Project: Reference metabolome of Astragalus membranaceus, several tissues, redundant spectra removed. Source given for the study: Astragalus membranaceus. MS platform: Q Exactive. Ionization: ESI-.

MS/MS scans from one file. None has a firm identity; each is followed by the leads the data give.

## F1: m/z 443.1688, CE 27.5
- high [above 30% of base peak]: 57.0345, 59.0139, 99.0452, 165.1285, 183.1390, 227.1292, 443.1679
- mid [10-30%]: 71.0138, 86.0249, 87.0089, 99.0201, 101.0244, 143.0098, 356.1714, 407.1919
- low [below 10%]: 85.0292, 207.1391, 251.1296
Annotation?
Neutral losses: HCl to 407.1919. Small ions: 165.1285 C11H17O-, 101.0244 C4H5O3-, 99.0452 C5H7O2-, 99.0201 C3H3N2O2-, 87.0089 C3H3O3-, 86.0249 C3H4NO2-, 59.0139 C2H3O2-, 57.0345 C3H5O-.

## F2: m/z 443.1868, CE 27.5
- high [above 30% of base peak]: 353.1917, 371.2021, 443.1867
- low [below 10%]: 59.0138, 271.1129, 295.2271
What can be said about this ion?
Small ions: 59.0138 C2H3O2-. Ranked ion formulas (unconfirmed): C28H27O5- 0.81. Top candidate: [M-H]- of C28H28O5.

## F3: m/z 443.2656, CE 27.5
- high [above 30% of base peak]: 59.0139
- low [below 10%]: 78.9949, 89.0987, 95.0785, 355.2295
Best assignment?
Small ions: 59.0139 C2H3O2-. Ranked ion formulas (unconfirmed): C23H39O8- 0.65.

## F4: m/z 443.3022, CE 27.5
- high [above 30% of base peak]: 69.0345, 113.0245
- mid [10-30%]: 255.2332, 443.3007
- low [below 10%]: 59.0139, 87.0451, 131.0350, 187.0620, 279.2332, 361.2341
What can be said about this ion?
Fragments: 255.2332 C16H31O2-, 113.0245 C5H5O3-, 69.0345 C4H5O-. Ion formula probably C24H43O7-.

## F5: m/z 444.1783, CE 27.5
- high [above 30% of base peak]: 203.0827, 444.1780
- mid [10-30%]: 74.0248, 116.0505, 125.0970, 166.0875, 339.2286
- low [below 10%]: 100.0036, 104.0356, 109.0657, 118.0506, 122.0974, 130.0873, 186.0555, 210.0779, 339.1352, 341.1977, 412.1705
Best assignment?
Peaks explained: 203.0827 C11H11N2O2-, 74.0248 C2H4NO2-. Ion formula probably C22H26N3O7-. Class: Carboxylic acids and derivatives. Estimated probability 0.53.
Chance of each structure for C22H27N3O7 [M-H]-: 0.14 CC(C)(C)OC(=O)N1CC(C(=O)O)C(C(=O)NC(Cc2c[nH]c3ccccc23)C(=O)O)C1 (in silico); 0.86 other

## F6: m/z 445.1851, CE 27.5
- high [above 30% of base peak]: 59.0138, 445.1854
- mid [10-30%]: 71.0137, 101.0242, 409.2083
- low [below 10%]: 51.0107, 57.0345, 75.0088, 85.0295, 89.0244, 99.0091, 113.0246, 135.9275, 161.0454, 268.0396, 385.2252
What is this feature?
Neutral losses: HCl to 409.2083. Small ions: 101.0242 C4H5O3-, 71.0137 C3H3O2-, 59.0138 C2H3O2-.

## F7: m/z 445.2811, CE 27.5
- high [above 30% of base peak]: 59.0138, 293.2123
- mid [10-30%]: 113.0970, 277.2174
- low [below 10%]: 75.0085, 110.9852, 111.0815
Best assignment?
Small ions: 113.0970 C7H13O-, 59.0138 C2H3O2-.

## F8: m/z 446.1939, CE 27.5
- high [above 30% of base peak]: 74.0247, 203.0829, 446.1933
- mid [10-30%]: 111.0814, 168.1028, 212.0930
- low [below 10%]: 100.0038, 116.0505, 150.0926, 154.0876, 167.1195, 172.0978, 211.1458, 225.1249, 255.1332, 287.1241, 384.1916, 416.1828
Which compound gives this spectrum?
Ion formula probably C22H28N3O7-. Estimated probability 0.58.

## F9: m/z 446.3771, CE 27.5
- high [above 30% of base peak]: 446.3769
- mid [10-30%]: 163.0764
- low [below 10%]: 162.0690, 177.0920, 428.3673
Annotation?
Ranked ion formulas (unconfirmed): C25H53NO3P- 0.23.

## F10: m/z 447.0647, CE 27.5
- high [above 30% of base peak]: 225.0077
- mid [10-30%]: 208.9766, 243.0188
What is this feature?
Ranked ion formulas (unconfirmed): C15H19N4O8S2- 0.45.

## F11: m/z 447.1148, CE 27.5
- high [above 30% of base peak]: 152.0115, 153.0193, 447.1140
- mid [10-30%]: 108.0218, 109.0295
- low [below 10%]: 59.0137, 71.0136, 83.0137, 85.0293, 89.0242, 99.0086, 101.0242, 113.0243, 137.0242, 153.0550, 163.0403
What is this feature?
Assigned ions: 153.0193 C7H5O4-, 109.0295 C6H5O2-, 99.0086 C4H3O3-, 85.0293 C4H5O2-, 71.0136 C3H3O2-, 59.0137 C2H3O2-. Tentatively O=C(O)c1cc(OC2OC(CO)C(O)C(O)C2OC2OCC(O)(CO)C2O)ccc1O or a related isomer (C18H24O13, [M-H]-). Class: Organooxygen compounds. Estimated probability 0.61.
Chance of each structure for C18H24O13 [M-H]-: 0.61 O=C(O)c1cc(OC2OC(CO)C(O)C(O)C2OC2OCC(O)(CO)C2O)ccc1O; 0.39 other

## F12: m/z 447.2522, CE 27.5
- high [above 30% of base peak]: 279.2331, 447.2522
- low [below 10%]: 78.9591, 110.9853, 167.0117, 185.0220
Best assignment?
Fragment formulas: 279.2331 C18H31O2-, 167.0117 C4H8O5P-, 110.9853 CH4O4P-, 78.9591 O3P-. Tentatively CCCCCC=CCC=CCCCCCCCC(=O)OCC(O)COP(=O)(O)OC or a related isomer (C22H41O7P, [M-H]-). Class: Glycerophospholipids. Estimated probability 0.56.
Chance of each structure for C22H41O7P [M-H]-: 0.56 CCCCCC=CCC=CCCCCCCCC(=O)OCC(O)COP(=O)(O)OC; 0.06 CCCCCC=CCC=CCCCCCCCC(=O)OC(CO)COP(=O)(O)OC (in silico); 0.38 other

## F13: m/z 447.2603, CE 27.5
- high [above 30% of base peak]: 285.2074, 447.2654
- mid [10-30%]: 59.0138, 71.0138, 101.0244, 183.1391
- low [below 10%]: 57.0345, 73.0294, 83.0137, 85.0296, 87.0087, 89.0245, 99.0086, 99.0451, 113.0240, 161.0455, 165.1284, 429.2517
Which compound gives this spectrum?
Neutral losses: H2O to 429.2517, C6H10O5 to 285.2074. Ranked ion formulas (unconfirmed): C22H39O9- 0.85. Top candidate: [M-H]- of C22H40O9. If C22H39O9-: fragments: 285.2074 C16H29O4-, 183.1391 C11H19O2-, 59.0138 C2H3O2-.

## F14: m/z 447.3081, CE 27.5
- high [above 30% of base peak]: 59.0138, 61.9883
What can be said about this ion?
Small ions: 59.0138 C2H3O2-. Ranked ion formulas (unconfirmed): C22H43N2O7- 0.63.

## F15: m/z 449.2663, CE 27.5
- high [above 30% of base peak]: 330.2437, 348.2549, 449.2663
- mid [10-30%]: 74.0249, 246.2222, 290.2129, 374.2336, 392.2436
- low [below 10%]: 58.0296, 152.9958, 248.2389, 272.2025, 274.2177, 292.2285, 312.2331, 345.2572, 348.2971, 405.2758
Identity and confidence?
Small ions: 74.0249 C2H4NO2-, 58.0296 C2H4NO-. Commonly read as 74.0249 (glycinate), though other structures fit.

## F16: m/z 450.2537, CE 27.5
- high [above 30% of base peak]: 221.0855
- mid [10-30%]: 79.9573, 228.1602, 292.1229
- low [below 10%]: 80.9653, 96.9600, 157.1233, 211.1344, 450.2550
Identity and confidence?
Small ions: 157.1233 C9H17O2-. Ranked ion formulas (unconfirmed): C21H40NO7S- 0.12.

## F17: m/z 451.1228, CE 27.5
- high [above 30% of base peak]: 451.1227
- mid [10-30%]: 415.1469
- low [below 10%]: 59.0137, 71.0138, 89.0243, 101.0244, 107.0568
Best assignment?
Neutral losses: HCl to 415.1469. Small ions: 101.0244 C4H5O3-, 89.0243 C3H5O3-, 71.0138 C3H3O2-, 59.0137 C2H3O2-.

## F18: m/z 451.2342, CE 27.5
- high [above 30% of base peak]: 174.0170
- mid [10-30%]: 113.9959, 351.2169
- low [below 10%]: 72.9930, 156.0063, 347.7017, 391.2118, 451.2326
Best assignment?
C24H35O8-; most likely C24H36O8 as [M-H]-. No structure assigned. Estimated probability 0.71.

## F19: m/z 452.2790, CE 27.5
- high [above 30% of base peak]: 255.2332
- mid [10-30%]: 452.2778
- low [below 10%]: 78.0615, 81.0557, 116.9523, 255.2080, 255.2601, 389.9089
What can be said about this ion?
Tentatively the lipid LPE 16:0 (C21H44NO7P, [M-H]-). Estimated probability 0.57.

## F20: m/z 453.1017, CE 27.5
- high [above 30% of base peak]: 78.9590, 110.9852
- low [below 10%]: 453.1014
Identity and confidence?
Fragment formulas: 110.9852 CH4O4P-, 78.9590 O3P-. Ion formula probably C13H26O15P-. Estimated probability 0.69.

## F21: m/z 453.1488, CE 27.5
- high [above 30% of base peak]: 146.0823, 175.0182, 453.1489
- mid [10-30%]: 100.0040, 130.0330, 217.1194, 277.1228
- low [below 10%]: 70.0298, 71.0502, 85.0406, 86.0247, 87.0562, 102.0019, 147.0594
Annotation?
Ranked ion formulas (unconfirmed): C24H25N2O5S- 0.80. Top candidate: [M-H]- of C24H26N2O5S. If C24H25N2O5S-: assigned ions: 217.1194 C9H17N2O4-, 175.0182 C5H7N2O3S-, 146.0823 C6H12NO3-, 130.0330 C5H8NOS-, 100.0040 C3H2NO3-, 85.0406 C3H5N2O-.

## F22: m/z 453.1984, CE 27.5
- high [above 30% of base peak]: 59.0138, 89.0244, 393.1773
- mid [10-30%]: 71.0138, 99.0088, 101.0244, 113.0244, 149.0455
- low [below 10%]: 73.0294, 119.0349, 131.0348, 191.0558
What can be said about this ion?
Neutral losses: C2H4O2 to 393.1773. Assigned ions: 393.1773 C17H29O10-, 89.0244 C3H5O3-, 71.0138 C3H3O2-, 59.0138 C2H3O2-. Tentatively 3-Hexenylvicianoside, CCC=CCCOC1OC(COC2OCC(O)C(O)C2O)C(O)C(O)C1O or a related isomer (C17H30O10, [M+CH3COO]-). Class: Fatty Acyls. Estimated probability 0.55.

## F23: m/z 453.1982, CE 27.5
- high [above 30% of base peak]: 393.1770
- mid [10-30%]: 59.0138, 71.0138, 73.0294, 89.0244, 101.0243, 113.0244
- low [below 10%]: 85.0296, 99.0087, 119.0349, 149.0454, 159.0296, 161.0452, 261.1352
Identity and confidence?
Neutral losses: C2H4O2 to 393.1770. Assigned ions: 393.1770 C17H29O10-, 101.0243 C4H5O3-. Tentatively 3-Hexenylvicianoside, CCC=CCCOC1OC(COC2OCC(O)C(O)C2O)C(O)C(O)C1O or a related isomer (C17H30O10, [M+CH3COO]-). Class: Fatty Acyls. Estimated probability 0.54.

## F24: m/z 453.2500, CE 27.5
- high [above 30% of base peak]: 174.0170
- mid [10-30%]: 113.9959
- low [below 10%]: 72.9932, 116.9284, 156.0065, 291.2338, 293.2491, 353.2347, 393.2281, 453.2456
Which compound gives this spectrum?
Ranked ion formulas (unconfirmed): C24H37O8- 0.70. Top candidate: [M-H]- of C24H38O8. If C24H37O8-: peaks explained: 393.2281 C22H33O6-, 353.2347 C20H33O5-, 293.2491 C19H33O2-.

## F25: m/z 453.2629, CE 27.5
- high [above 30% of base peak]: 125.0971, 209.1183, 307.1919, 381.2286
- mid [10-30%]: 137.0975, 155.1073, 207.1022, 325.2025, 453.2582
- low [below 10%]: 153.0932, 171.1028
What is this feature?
Ranked ion formulas (unconfirmed): C21H42O8P- 0.79. Top candidate: [M-H]- of C21H43O8P. If C21H42O8P-: fragment formulas: 307.1919 C18H27O4-, 209.1183 C12H17O3-.
